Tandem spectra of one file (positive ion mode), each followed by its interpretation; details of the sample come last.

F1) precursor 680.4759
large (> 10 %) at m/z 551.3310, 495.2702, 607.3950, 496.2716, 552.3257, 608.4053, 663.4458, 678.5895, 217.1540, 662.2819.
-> Best ion formula, uncertain: C42H67NO4P+. A better scan would help confirm this. tR 679 s.

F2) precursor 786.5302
large (> 10 %) at m/z 184.0727 [C5H15NO4P+], 551.3042, 203.1875, 451.3744, 718.6454, 295.2126 [C14H31O6+], 592.3912, 256.0739 [C11H15NO4P+], 783.5399, 211.0744 [C14H11O2+].
-> Best ion formula, uncertain: C42H77NO10P+. A better scan would help confirm this. Confidence 0.88. tR 688 s.

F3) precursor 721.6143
large (> 10 %) at m/z 437.3421 [C30H45O2+], 438.3457, 719.5608, 439.3436.
small (≤ 10 %) at m/z 453.3297, 705.5353, 423.3637 [C30H47O+], 321.2600, 203.1456, 718.5585.
-> Best ion formula, uncertain: C48H81O4+. Confidence 0.57. tR 675 s.

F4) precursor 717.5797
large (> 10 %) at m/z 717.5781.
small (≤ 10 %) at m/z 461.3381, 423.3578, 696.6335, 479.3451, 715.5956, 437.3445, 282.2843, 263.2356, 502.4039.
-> Best ion formula, uncertain: C46H78NaO4+. Another ion of the same compound would help confirm this. tR 666 s.

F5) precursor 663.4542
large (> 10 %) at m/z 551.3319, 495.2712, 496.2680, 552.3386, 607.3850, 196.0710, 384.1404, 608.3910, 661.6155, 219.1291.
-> Composition C42H64O4P+; not identified further. Some main peaks are unassigned, so the spectrum may be mixed. tR 679 s.

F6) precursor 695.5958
large (> 10 %) at m/z 421.3458 [C30H45O+], 422.3505, 439.3596, 440.3602, 423.3604 [C30H47O+].
small (≤ 10 %) at m/z 301.2497, 692.5600, 693.6163, 597.4916, 441.3879.
-> Best ion formula, uncertain: C46H79O4+. Confidence 0.87. tR 670 s.

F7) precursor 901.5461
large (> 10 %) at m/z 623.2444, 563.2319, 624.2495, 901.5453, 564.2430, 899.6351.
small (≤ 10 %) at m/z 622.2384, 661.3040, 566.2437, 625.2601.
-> C55H73N4O7+; most likely C55H72N4O7 as [M+H]+. No structure assigned. tR 689 s.

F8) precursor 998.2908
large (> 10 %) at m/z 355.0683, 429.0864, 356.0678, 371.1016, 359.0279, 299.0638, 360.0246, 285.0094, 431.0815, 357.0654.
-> Likely siloxane background ion. Confidence 0.95. tR 693 s.

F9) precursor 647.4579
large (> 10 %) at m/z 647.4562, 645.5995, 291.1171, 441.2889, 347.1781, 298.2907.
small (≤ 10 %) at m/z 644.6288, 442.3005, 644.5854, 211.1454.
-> Best ion formula, uncertain: C42H64O3P+. tR 658 s.

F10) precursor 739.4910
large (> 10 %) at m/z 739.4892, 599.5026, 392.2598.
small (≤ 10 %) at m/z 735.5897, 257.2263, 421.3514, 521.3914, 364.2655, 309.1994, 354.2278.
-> Best ion formula, uncertain: C41H72O9P+. Another ion of the same compound would help confirm this. tR 660 s.

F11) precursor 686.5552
large (> 10 %) at m/z 241.0715 [C11H13O6+], 221.0439 [C11H9O5+], 239.0546 [C11H11O6+], 223.0600 [C11H11O5+], 195.0642 [C10H11O4+], 197.0804 [C10H13O4+], 577.3696.
small (≤ 10 %) at m/z 259.0832, 297.1358, 313.1296.
-> Best ion formula, uncertain: C39H76NO8+. A better scan would help confirm this. Confidence 0.81. tR 660 s.

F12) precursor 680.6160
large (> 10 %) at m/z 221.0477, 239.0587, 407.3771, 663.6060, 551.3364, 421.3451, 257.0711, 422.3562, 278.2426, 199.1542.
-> Composition C42H82NO5+; not identified further. A better scan would help confirm this. tR 661 s.

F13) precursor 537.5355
large (> 10 %) at m/z 282.2781 [C18H36NO+], 283.2801, 281.2956 [C18H37N2+].
small (≤ 10 %) at m/z 299.3081, 254.2455, 464.5135, 501.4926, 535.3821, 310.3229, 225.0729.
-> [M+H]+ of C34H68N2O2; a weak lead is N-[2-(hexadecanoylamino)ethyl]hexadecanamide, CCCCCCCCCCCCCCCC(=O)NCCNC(=O)CCCCCCCCCCCCCCC or something close to it. A better scan would help confirm this. Confidence 0.70. tR 680 s.
Ranked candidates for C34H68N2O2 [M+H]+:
N-[2-(hexadecanoylamino)ethyl]hexadecanamide, CCCCCCCCCCCCCCCC(=O)NCCNC(=O)CCCCCCCCCCCCCCC 0.70
not listed 0.30

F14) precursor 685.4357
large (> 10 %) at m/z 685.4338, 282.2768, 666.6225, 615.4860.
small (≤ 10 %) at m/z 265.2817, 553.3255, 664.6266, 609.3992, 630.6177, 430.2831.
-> Best ion formula, uncertain: C42H63NaO4P+. Another ion of the same compound would help confirm this. tR 694 s.

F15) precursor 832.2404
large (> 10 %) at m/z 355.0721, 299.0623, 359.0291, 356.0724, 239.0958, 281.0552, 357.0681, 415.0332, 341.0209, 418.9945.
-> Likely siloxane background ion. Confidence 0.95. tR 689 s.

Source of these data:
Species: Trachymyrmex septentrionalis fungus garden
Acquired on: maXis
Material: fungus garden
Extract: dichloromethane/methanol
Method: C18 reversed phase, ESI, maXis Q-TOF
Project: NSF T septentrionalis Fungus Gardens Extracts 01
